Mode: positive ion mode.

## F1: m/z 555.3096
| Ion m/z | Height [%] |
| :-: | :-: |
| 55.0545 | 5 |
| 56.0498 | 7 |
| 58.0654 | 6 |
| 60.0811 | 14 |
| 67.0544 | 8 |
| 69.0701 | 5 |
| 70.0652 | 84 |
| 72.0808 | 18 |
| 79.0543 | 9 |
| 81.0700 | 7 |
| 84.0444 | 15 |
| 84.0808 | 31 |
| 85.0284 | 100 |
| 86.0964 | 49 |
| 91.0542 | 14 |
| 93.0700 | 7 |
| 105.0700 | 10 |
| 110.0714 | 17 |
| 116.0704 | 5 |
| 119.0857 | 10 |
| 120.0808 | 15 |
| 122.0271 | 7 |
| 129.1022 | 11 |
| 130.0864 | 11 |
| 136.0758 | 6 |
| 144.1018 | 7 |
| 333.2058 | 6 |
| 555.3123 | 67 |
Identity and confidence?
Ranked ion formulas (unconfirmed): C28H47N2O7S+ (score 0.41, explains 95%). Small ions: 144.1018 C7H14NO2+, 136.0758 C8H10NO+, 130.0864 C6H12NO2+, 129.1022 C6H13N2O+, 120.0808 C8H10N+, 119.0857 C9H11+, 116.0704 C5H10NO2+, 110.0714 C5H8N3+, 105.0700 C8H9+, 93.0700 C7H9+, 91.0542 C7H7+, 86.0964 C5H12N+, 85.0284 C4H5O2+, 84.0808 C5H10N+, 84.0444 C4H6NO+, 81.0700 C6H9+, 79.0543 C6H7+, 72.0808 C4H10N+, 70.0652 C4H8N+, 69.0701 C5H9+, 67.0544 C5H7+, 60.0811 C3H10N+, 58.0654 C3H8N+, 56.0498 C3H6N+, 55.0545 C4H7+. Possible markers: 110.0714 (histidine immonium), 86.0964 (leucine or isoleucine immonium), 85.0284 (the acylcarnitine marker). Retention time: 2.7 min.

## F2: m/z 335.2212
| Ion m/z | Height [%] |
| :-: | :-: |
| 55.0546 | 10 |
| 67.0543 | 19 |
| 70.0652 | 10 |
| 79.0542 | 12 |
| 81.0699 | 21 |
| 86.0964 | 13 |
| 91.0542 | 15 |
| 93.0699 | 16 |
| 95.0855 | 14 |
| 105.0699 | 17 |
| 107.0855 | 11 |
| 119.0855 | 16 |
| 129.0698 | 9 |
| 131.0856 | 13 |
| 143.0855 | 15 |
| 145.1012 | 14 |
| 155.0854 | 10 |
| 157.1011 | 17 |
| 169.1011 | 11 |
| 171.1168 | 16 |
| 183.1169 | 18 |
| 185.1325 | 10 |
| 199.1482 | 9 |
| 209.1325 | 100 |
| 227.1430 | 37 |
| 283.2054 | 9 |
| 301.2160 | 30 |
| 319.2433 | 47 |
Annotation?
Small ions: 171.1168 C13H15+, 157.1011 C12H13+, 145.1012 C11H13+, 143.0855 C11H11+, 131.0856 C10H11+, 129.0698 C10H9+, 119.0855 C9H11+, 107.0855 C8H11+, 105.0699 C8H9+, 95.0855 C7H11+, 93.0699 C7H9+, 91.0542 C7H7+, 86.0964 C5H12N+, 81.0699 C6H9+, 79.0542 C6H7+, 70.0652 C4H8N+, 67.0543 C5H7+, 55.0546 C4H7+. Possible markers: 91.0542 (benzyl or tropylium). Retention time: 2.6 min.

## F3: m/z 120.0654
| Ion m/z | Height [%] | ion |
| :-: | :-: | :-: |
| 56.0498 | 63 | C3H6N+ (loss of CH2O2 + H2O) |
| 60.0447 | 10 | C2H6NO+ (loss of C2H4O2) |
| 74.0600 | 97 | C3H8NO+ (loss of CH2O2) |
| 84.0443 | 4 | C4H6NO+ (loss of 2 H2O) |
| 91.0542 | 9 |  |
| 93.0699 | 21 |  |
| 102.0550 | 25 | C4H8NO2+ (loss of H2O) |
| 103.0542 | 100 |  |
Identity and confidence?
C4H10NO3+; most likely C4H9NO3 as [M+H]+. No structure assigned. Likely class: Carboxylic acids and derivatives. Retention time: 2.6 min.
Candidates for C4H9NO3 [M+H]+, with the chance of each: threonine, CC(O)C(N)C(=O)O (0.44); O=C(O)CNCCO (0.07); other (0.49)

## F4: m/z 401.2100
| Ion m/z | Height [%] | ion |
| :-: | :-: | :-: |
| 57.0702 | 10 | C4H9+ |
| 58.9953 | 14 | C2H3S+ |
| 67.0544 | 11 | C5H7+ |
| 69.0700 | 11 | C5H9+ |
| 70.0652 | 42 | C4H8N+ |
| 71.0856 | 10 | C5H11+ |
| 72.0808 | 25 | C4H10N+ |
| 76.0216 | 12 | C2H6NS+ |
| 79.0543 | 12 | C6H7+ |
| 81.0699 | 15 | C6H9+ |
| 84.0808 | 16 | C5H10N+ |
| 86.0964 | 42 | C5H12N+ |
| 93.0698 | 11 | C7H9+ |
| 95.0855 | 11 | C7H11+ |
| 116.0164 | 19 | C4H6NOS+ |
| 116.0706 | 10 | C5H10NO2+ |
| 145.0608 | 14 | C5H9N2O3+ |
| 155.1432 | 9 | C10H19O+ |
| 162.0219 | 24 | C5H8NO3S+ |
| 179.0485 | 31 |  |
| 222.1852 | 100 | C14H24NO+ |
| 223.1691 | 24 | C14H23O2+ |
| 239.1463 | 11 | C14H23OS+ |
| 240.1957 | 11 | C14H26NO2+ |
| 262.1805 | 17 | C16H24NO2+ |
| 280.1729 | 43 | C16H26NOS+ |
| 308.1677 | 99 | C17H26NO2S+ (loss of C2H7NO3) |
| 401.2091 | 39 | C19H33N2O5S+ precursor |
Identity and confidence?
C19H33N2O5S+; most likely C19H32N2O5S as [M+H]+. No structure assigned. A better scan would help confirm this. Retention time: 2.6 min.

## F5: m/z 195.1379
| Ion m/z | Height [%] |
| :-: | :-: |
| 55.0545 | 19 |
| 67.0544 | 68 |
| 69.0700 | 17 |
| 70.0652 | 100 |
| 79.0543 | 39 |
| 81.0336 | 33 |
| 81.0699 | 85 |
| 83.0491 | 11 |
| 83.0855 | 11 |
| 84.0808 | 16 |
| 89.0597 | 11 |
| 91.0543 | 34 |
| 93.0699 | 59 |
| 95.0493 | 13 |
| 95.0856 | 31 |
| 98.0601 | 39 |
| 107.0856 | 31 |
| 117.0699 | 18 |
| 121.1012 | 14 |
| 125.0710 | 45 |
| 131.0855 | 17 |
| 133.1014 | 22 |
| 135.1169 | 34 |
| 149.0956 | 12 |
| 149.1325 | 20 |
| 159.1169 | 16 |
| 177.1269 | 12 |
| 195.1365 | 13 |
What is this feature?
Mass differences fit H2O to 177.1269, 2 H2O to 159.1169, CH2O2 to 149.1325, C2H4O2 to 135.1169. Small ions: 149.1325 C11H17+, 135.1169 C10H15+, 133.1014 C10H13+, 125.0710 C6H9N2O+, 121.1012 C9H13+, 107.0856 C8H11+, 95.0856 C7H11+, 95.0493 C6H7O+, 93.0699 C7H9+, 91.0543 C7H7+, 89.0597 C4H9O2+, 83.0855 C6H11+, 83.0491 C5H7O+, 81.0699 C6H9+, 81.0336 C5H5O+, 79.0543 C6H7+, 69.0700 C5H9+, 67.0544 C5H7+, 55.0545 C4H7+. Possible markers: 91.0543 (benzyl or tropylium). Retention time: 2.6 min.

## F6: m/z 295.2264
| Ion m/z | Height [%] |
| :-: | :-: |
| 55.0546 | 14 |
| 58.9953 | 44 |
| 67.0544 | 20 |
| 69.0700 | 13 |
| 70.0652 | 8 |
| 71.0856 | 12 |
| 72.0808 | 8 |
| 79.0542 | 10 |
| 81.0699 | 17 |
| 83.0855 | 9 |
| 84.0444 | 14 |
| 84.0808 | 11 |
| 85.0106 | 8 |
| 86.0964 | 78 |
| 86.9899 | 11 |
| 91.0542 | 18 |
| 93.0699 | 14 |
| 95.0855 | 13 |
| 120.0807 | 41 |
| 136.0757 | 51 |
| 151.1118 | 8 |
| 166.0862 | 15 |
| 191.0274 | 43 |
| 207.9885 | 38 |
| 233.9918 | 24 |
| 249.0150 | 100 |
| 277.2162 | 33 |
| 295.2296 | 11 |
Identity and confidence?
Mass differences fit H2O to 277.2162. Small ions: 151.1118 C10H15O+, 95.0855 C7H11+, 93.0699 C7H9+, 91.0542 C7H7+, 86.0964 C5H12N+, 84.0808 C5H10N+, 84.0444 C4H6NO+, 83.0855 C6H11+, 81.0699 C6H9+, 79.0542 C6H7+, 72.0808 C4H10N+, 71.0856 C5H11+, 70.0652 C4H8N+, 69.0700 C5H9+, 67.0544 C5H7+, 55.0546 C4H7+. Possible markers: 91.0542 (benzyl or tropylium), 86.0964 (leucine or isoleucine immonium). Retention time: 2.6 min.

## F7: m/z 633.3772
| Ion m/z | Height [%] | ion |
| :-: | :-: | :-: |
| 55.0546 | 9 | C4H7+ |
| 70.0652 | 61 | C4H8N+ |
| 72.0808 | 54 | C4H10N+ |
| 81.0699 | 9 | C6H9+ |
| 84.0444 | 17 | C4H6NO+ |
| 84.0808 | 11 | C5H10N+ |
| 86.0964 | 43 | C5H12N+ |
| 105.0699 | 10 | C8H9+ |
| 107.0855 | 8 | C8H11+ |
| 110.0714 | 10 |  |
| 116.0706 | 23 | C5H10NO2+ |
| 118.0862 | 24 | C5H12NO2+ |
| 119.0857 | 10 | C9H11+ |
| 120.0808 | 16 | C8H10N+ |
| 126.0219 | 57 | C2H8NO3S+ |
| 145.1011 | 10 | C11H13+ |
| 157.1012 | 10 | C12H13+ |
| 159.1168 | 12 | C12H15+ |
| 185.1329 | 9 | C14H17+ |
| 199.1480 | 11 | C15H19+ |
| 208.0641 | 11 | C7H14NO4S+ |
| 209.1324 | 17 |  |
| 213.1638 | 9 | C16H21+ |
| 227.1431 | 14 | C16H19O+ |
| 319.2420 | 15 |  |
| 337.2524 | 35 |  |
| 462.2671 | 100 |  |
| 480.2774 | 30 |  |
What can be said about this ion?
Tentative composition C31H57N2O9S+. Retention time: 2.6 min.

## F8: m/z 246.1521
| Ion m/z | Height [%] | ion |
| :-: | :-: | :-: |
| 55.0182 | 2 | C3H3O+ |
| 55.0546 | 15 | C4H7+ |
| 57.0702 | 5 | C4H9+ |
| 58.9953 | 32 | C2H3S+ |
| 67.0543 | 19 | C5H7+ |
| 69.0699 | 23 | C5H9+ |
| 74.0058 | 3 | C2H4NS+ |
| 76.0215 | 13 | C2H6NS+ |
| 79.0542 | 3 | C6H7+ |
| 81.0699 | 30 | C6H9+ |
| 83.0855 | 11 | C6H11+ |
| 85.0284 | 5 | C4H5O2+ |
| 86.0964 | 7 | C5H12N+ |
| 86.9899 | 12 | C3H3OS+ |
| 87.0263 | 24 | C4H7S+ |
| 87.0997 | 4 |  |
| 88.0215 | 4 | C3H6NS+ |
| 88.0392 | 3 | C3H6NO2+ |
| 99.0262 | 2 | C5H7S+ |
| 101.0420 | 10 | C5H9S+ |
| 105.0005 | 7 | C3H5O2S+ |
| 116.0528 | 7 | C5H10NS+ |
| 123.1167 | 5 | C9H15+ |
| 142.1590 | 41 | C9H20N+ |
| 157.1045 | 4 | C9H17S+ (loss of C3H7NO2) |
| 200.1468 | 20 | C11H22NS+ (loss of CH2O2) |
| 229.1256 | 53 | C12H21O2S+ (loss of NH3) |
| 246.1521 | 100 | C12H24NO2S+ precursor |
What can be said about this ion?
Likely 2-octyl-1,3-thiazolidine-4-carboxylic acid, CCCCCCCCC1NC(C(=O)O)CS1 (C12H23NO2S, [M+H]+). Retention time: 2.6 min.
Candidates for C12H23NO2S [M+H]+, with the chance of each: 2-octyl-1,3-thiazolidine-4-carboxylic acid, CCCCCCCCC1NC(C(=O)O)CS1 (0.73); other (0.27)

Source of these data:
Organism: Mus musculus
MS platform: Q Exactive
Sample metadata: treatment: Trypanosoma cruzi infection; method: C8 reverse phase, positive mode, Q Exactive ddMS2; setting: duodenum; time: 89 days post infection; distance from anus: 50 cm; health: Chagas disease; material: small intestine tissue
Project: Mice GIMap Small-Intestine Positive
